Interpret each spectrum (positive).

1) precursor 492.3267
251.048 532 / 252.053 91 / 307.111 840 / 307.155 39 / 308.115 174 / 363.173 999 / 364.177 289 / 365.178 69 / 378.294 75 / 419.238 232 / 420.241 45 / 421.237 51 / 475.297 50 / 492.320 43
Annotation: Tentatively bis(2,4-ditert-butylphenyl) hydrogen phosphate, CC(C)(C)c1ccc(OP(=O)(O)Oc2ccc(C(C)(C)C)cc2C(C)(C)C)c(C(C)(C)C)c1 (C28H43O4P, [M+NH4]+). Class: Organic phosphoric acids and derivatives. Retention 496 s.
Chance of each structure for C28H43O4P [M+NH4]+: bis(2,4-ditert-butylphenyl) hydrogen phosphate, CC(C)(C)c1ccc(OP(=O)(O)Oc2ccc(C(C)(C)C)cc2C(C)(C)C)c(C(C)(C)C)c1 (0.61) | bis(2,6-ditert-butylphenyl) hydrogen phosphate, CC(C)(C)c1cccc(C(C)(C)C)c1OP(=O)(O)Oc1c(C(C)(C)C)cccc1C(C)(C)C (0.04) | bis(3,5-ditert-butylphenyl) hydrogen phosphate, CC(C)(C)c1cc(OP(=O)(O)Oc2cc(C(C)(C)C)cc(C(C)(C)C)c2)cc(C(C)(C)C)c1 (0.03) | other (0.32)
Fragment ions: 307.111 = C16H20O4P+ | 363.173 = C20H28O4P+ | 419.238 = C24H36O4P+ loss of C4H11N | 475.297 = C28H44O4P+ loss of NH3 | 492.320 = precursor

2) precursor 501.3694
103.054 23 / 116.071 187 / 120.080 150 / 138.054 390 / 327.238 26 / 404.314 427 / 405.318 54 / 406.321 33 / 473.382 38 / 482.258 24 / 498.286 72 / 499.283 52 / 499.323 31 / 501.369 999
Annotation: Fragments with one fitting formula: 116.071 C5H10NO2+. Formula candidates: C30H49N2O4+ (score 0.20, explains 64%). Retention 500 s.

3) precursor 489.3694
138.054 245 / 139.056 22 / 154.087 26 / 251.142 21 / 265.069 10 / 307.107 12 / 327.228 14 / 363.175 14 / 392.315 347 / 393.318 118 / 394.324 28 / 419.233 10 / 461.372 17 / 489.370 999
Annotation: Formula candidates: C29H49N2O4+ (score 0.24, explains 77%). Retention 503 s.

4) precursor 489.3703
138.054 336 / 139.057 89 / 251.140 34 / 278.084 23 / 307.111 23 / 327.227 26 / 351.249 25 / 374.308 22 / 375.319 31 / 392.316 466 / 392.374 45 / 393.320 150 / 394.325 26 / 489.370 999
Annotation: Formula candidates: C26H53N2O4S+ (score 0.12, explains 86%). Retention 505 s.

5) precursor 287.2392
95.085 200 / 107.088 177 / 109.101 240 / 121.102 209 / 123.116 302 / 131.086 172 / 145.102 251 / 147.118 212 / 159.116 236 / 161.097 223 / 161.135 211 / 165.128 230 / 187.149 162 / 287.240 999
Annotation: Tentative composition C20H31O+. Retention 505 s.
Fragment ions: 95.085 = C7H11+ | 109.101 = C8H13+ | 121.102 = C9H13+ | 123.116 = C9H15+ | 131.086 = C10H11+ | 145.102 = C11H13+ | 147.118 = C11H15+ | 159.116 = C12H15+ | 161.097 = C11H13O+ | 165.128 = C11H17O+ | 187.149 = C14H19+ | 287.240 = precursor

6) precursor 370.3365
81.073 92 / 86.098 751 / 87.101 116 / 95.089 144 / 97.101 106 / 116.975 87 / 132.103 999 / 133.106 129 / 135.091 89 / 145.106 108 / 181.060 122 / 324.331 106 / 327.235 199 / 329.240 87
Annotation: Neutral losses: CH2O2 to 324.331. Fragments with one fitting formula: 97.101 C7H13+, 86.098 C5H12N+. Possible markers: 86.098 (leucine or isoleucine immonium). Retention 511 s.

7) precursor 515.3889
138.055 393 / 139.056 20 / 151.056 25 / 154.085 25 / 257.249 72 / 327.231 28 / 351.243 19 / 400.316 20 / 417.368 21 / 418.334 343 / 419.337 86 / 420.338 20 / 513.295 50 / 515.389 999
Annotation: Formula candidates: C28H55N2O4S+ (score 0.16, explains 88%). Retention 513 s.

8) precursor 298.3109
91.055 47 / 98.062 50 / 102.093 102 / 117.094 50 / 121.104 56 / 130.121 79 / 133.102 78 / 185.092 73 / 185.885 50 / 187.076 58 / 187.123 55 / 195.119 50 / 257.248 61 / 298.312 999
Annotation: Tentative composition C19H40NO+. A better scan would help confirm this. Retention 541 s.

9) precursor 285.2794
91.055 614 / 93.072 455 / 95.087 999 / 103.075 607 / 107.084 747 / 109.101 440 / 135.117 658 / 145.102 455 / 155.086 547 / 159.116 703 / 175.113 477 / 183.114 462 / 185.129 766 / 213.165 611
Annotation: Tentative composition C18H37O2+. Much of the strong signal is not assigned to this ion. Retention 556 s.

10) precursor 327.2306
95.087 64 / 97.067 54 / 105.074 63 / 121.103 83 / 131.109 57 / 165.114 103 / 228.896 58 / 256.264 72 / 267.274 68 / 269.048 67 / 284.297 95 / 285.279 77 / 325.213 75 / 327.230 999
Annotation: Tentative composition C20H32NaO2+. This ion alone may not settle the call. Retention 562 s.

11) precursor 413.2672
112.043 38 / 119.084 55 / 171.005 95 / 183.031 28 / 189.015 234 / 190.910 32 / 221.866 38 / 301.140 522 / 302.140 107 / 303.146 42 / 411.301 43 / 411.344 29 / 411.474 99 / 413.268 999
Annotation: [M+Na]+ of C24H38O4; a weak lead is Dioctyl Phthalate, CCCCCCCCOC(=O)c1ccccc1C(=O)OCCCCCCCC or something close to it. Class: Benzene and substituted derivatives. Retention 567 s.
Chance of each structure for C24H38O4 [M+Na]+: Dioctyl Phthalate, CCCCCCCCOC(=O)c1ccccc1C(=O)OCCCCCCCC (0.58) | Diisooctyl phthalate, CC(C)CCCCCOC(=O)c1ccccc1C(=O)OCCCCCC(C)C (0.08) | CCCCCCC(C)OC(=O)c1ccccc1C(=O)OC(C)CCCCCC (0.07) | other (0.27)
Fragment ions: 189.015 = C8H6NaO4+ | 301.140 = C16H22NaO4+ | 413.268 = precursor

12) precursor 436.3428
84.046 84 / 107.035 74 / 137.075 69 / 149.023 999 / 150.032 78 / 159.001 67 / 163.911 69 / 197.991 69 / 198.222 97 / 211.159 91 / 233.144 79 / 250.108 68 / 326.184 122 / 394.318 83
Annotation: Tentative composition C26H46NO4+. Class: Benzene and substituted derivatives. Retention 569 s.
Chance of each structure for C26H42O4 [M+NH4]+: Dinonyl phthalate, CCCCCCCCCOC(=O)c1ccccc1C(=O)OCCCCCCCCC (0.14) | Octyl decyl phthalate, CCCCCCCCCCOC(=O)c1ccccc1C(=O)OCCCCCCCC (0.07) | bis(2-ethylheptyl) benzene-1,2-dicarboxylate, CCCCCC(CC)COC(=O)c1ccccc1C(=O)OCC(CC)CCCCC (0.06) | other (0.73)
Fragment ions: 107.035 = C3H7O4+ | 149.023 = C8H5O3+ | 198.222 = C13H28N+

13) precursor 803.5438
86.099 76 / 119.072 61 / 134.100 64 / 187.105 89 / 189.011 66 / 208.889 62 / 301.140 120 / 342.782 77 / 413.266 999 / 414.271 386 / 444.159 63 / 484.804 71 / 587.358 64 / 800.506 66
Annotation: Tentative composition C48H76NaO8+. Retention 570 s.
Fragment ions: 119.072 = C5H11O3+ | 301.140 = C16H22NaO4+

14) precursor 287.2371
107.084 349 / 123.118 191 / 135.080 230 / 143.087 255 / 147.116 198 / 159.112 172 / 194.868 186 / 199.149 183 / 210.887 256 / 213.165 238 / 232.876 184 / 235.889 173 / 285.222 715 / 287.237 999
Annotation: Ion formula C20H31O+; adduct and structure open. Retention 575 s.

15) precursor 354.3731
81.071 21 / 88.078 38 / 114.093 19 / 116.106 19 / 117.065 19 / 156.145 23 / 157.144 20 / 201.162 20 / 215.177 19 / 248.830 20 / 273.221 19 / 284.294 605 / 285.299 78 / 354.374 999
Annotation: [M+H]+ of C23H47NO; probably amylamine-C18:0, CCCCCCCCCCCCCCCCCC(=O)NCCCCC or a near isomer. Class: Fatty Acyls. Retention 591 s.
Chance of each structure for C23H47NO [M+H]+: amylamine-C18:0, CCCCCCCCCCCCCCCCCC(=O)NCCCCC (0.14) | N-(3-methylbutyl)octadecanamide, CCCCCCCCCCCCCCCCCC(=O)NCCC(C)C (0.12) | N-undecyldodecanamide, CCCCCCCCCCCNC(=O)CCCCCCCCCCC (0.04) | other (0.70)
Fragment ions: 88.078 = C4H10NO+ | 284.294 = C18H38NO+ loss of C5H10 | 354.374 = precursor

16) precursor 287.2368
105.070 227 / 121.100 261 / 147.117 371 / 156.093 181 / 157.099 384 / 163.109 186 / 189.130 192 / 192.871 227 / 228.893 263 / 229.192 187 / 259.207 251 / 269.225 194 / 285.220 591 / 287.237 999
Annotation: Ion formula C20H31O+; adduct and structure open. Retention 609 s.

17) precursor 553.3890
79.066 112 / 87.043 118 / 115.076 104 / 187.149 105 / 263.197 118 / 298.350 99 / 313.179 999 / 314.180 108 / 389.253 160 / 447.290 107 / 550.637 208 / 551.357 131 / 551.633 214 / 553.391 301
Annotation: [M+Na]+ of C33H54O5; a weak lead is vitamin e succinate, Cc1c(C)c2c(c(C)c1OC(=O)CCC(=O)O)CCC(C)(CCCC(C)CCCC(C)CCCC(C)C)O2 or something close to it. A better scan would help confirm this. Retention 611 s.
Chance of each structure for C33H54O5 [M+Na]+: vitamin e succinate, Cc1c(C)c2c(c(C)c1OC(=O)CCC(=O)O)CCC(C)(CCCC(C)CCCC(C)CCCC(C)C)O2 (0.55) | CC(=O)Oc1c(C)c(C)c2c(c1C)CC(OC(C)=O)C(C)(CCCC(C)CCCC(C)CCCC(C)C)O2 (0.03) | other (0.42)
Fragment ions: 87.043 = C4H7O2+ | 115.076 = C6H11O2+ | 187.149 = C14H19+ | 263.197 = C15H28NaO2+ | 553.391 = precursor

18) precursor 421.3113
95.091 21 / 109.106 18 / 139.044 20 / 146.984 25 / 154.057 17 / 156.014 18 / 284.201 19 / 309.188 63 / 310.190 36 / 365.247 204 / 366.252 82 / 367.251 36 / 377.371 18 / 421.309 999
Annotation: Neutral losses: C4H8 to 365.247. Retention 614 s.

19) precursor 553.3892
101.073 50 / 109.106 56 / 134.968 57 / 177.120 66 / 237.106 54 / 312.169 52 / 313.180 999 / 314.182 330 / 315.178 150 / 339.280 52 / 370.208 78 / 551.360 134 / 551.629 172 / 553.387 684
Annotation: [M+Na]+ of C30H58O5S; a weak lead is CCCCCCCCCCCCOC(=O)CCSCCC(=O)OCCCCCCC(O)CCCCC or something close to it. This ion alone may not settle the call. Retention 617 s.

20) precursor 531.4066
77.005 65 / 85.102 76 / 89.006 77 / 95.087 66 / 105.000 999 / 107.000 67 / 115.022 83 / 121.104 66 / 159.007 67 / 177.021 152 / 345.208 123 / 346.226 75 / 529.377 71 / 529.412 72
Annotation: Likely formula C30H58O5S ([M+H]+, ion C30H59O5S+). Class: Carboxylic acids and derivatives. Retention 618 s.
Chance of each structure for C30H58O5S [M+H]+: Didodecyl 3,3'-sulphinylbispropionate, CCCCCCCCCCCCOC(=O)CC[S+]([O-])CCC(=O)OCCCCCCCCCCCC (0.30) | other (0.70)
Fragment ions: 77.005 = C2H5OS+ | 85.102 = C6H13+ | 89.006 = C3H5OS+ | 95.087 = C7H11+ | 105.000 = C3H5O2S+ | 115.022 = C5H7OS+ | 177.021 = C6H9O4S+ | 345.208 = C18H33O4S+

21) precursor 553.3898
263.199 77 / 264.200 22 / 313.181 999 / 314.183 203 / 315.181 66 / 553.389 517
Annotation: Likely formula C30H58O5S ([M+Na]+, ion C30H58NaO5S+). Retention 620 s.
Chance of each structure for C30H58O5S [M+Na]+: Didodecyl 3,3'-sulphinylbispropionate, CCCCCCCCCCCCOC(=O)CC[S+]([O-])CCC(=O)OCCCCCCCCCCCC (0.37) | other (0.63)

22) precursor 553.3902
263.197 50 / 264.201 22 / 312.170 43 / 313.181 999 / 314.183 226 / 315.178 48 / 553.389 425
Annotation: Likely formula C30H58O5S ([M+Na]+, ion C30H58NaO5S+). Retention 621 s.
Chance of each structure for C30H58O5S [M+Na]+: Didodecyl 3,3'-sulphinylbispropionate, CCCCCCCCCCCCOC(=O)CC[S+]([O-])CCC(=O)OCCCCCCCCCCCC (0.37) | other (0.63)
Fragment ions: 263.197 = C15H28NaO2+ | 553.389 = precursor

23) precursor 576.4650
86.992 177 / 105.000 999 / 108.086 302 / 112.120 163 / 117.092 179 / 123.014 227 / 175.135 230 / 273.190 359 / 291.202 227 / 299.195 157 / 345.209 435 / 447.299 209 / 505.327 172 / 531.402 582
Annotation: Ion formula C32H66NO5S+; adduct and structure open. Class: Carboxylic acids and derivatives. A better scan would help confirm this. Retention 622 s.
Fragment ions: 105.000 = C3H5O2S+ | 117.092 = C6H13O2+ | 273.190 = C15H29O2S+ | 531.402 = C30H59O5S+ loss of C2H7N

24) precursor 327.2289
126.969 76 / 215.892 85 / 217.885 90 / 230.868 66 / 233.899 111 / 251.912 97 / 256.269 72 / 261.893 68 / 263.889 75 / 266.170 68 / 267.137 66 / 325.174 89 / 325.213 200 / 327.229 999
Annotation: Tentative composition C20H32NaO2+. This ion alone may not settle the call. Retention 625 s.

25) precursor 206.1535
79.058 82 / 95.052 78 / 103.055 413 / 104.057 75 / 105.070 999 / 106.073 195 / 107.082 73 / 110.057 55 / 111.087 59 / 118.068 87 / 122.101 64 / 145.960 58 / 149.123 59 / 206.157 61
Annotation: Tentative composition C13H20NO+. A better scan would help confirm this. Retention 653 s.
Fragment ions: 103.055 = C8H7+ | 105.070 = C8H9+

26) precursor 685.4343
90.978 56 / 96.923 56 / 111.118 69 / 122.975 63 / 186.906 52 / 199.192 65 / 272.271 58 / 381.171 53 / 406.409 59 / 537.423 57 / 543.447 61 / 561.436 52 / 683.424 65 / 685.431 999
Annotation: Tentative composition C42H63NaO4P+. This ion alone may not settle the call. Retention 665 s.

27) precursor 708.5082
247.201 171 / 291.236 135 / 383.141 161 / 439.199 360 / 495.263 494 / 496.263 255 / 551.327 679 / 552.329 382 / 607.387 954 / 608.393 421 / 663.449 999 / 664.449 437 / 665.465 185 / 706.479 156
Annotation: Neutral losses: C2H7N to 663.449. Formula candidates: C40H70NO9+ (score 0.20, explains 83%). Retention 670 s.

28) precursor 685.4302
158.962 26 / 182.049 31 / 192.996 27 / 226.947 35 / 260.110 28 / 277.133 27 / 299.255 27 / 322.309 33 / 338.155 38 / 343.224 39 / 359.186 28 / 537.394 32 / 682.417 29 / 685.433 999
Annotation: Tentative composition C42H63NaO4P+. This ion alone may not settle the call. Retention 671 s.

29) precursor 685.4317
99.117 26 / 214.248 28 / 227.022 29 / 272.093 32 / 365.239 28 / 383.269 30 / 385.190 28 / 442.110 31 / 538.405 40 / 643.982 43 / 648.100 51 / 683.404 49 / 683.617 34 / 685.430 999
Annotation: Tentative composition C42H63NaO4P+. This ion alone may not settle the call. Retention 673 s.

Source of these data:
Source given for the study: environmental samples
MS platform: maXis
Preparation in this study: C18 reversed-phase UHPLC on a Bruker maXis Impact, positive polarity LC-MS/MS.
Material: bacterial isolate
Setting: cave
Study: Cave Bacteria Metabolic Profiling
Accession: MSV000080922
